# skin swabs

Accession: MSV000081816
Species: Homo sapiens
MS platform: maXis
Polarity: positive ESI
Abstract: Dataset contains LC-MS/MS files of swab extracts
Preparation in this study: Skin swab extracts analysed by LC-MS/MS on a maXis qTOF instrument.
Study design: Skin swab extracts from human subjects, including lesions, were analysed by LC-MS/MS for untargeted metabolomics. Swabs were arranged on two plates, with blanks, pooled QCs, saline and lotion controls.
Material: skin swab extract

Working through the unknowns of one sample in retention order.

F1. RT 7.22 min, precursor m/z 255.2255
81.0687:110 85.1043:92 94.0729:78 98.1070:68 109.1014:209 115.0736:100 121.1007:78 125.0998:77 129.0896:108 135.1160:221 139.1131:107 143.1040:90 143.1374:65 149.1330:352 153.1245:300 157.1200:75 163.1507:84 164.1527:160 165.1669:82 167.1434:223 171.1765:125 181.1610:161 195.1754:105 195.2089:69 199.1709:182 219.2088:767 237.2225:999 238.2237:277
Unassigned.

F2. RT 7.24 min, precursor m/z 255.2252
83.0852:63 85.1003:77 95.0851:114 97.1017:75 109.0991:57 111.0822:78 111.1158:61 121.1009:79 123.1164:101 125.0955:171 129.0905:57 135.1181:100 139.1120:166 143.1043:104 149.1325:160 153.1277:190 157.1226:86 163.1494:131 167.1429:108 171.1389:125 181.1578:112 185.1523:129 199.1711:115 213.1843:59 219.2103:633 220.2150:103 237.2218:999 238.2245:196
Unknown.

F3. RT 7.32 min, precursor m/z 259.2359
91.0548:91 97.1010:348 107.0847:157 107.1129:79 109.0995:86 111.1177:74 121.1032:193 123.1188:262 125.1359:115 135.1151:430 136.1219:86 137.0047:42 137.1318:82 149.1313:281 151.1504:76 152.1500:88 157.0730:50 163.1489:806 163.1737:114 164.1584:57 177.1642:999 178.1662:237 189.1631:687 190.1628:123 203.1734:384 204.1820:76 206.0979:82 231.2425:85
Precursor loses C4H8 to 203.1734. Low-mass fragments fit 111.1177 C8H15+, 97.1010 C7H13+. Ranked ion formulas (unconfirmed): C14H31N2O2+ (score 0.09, explains 60%).

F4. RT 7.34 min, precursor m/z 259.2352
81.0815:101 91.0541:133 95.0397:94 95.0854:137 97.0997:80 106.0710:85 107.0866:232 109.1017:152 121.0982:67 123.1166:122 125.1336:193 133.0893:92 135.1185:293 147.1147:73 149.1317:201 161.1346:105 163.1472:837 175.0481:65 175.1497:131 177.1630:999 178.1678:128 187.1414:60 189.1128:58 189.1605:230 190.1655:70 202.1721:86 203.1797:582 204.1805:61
Low-mass fragments fit 97.0997 C7H13+.

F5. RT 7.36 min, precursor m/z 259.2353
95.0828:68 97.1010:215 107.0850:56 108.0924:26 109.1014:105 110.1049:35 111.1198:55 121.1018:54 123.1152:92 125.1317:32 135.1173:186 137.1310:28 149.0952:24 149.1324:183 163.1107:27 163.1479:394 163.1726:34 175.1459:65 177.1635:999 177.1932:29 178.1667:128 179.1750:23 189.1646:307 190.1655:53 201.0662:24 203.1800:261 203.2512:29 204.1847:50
Low-mass fragments fit 97.1010 C7H13+.

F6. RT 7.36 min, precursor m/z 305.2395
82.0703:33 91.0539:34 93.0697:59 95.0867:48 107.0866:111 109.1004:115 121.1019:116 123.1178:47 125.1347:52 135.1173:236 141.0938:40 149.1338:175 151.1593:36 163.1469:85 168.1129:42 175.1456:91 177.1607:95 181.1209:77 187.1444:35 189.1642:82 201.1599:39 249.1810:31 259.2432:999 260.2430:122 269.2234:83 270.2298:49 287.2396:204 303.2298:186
No confident match or formula.

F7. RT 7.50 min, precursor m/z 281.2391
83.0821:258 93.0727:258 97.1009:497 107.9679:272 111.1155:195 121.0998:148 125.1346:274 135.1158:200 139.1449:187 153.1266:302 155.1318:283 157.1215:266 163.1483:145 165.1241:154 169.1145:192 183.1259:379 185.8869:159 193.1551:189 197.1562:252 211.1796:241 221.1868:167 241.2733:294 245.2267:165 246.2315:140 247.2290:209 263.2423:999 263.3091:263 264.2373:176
Unassigned.

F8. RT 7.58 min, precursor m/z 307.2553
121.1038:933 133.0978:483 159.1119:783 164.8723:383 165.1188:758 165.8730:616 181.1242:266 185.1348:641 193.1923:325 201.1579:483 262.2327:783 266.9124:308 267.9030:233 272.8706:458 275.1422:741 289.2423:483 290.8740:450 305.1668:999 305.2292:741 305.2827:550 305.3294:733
Precursor loses H2O to 289.2423, CH3NO to 262.2327.
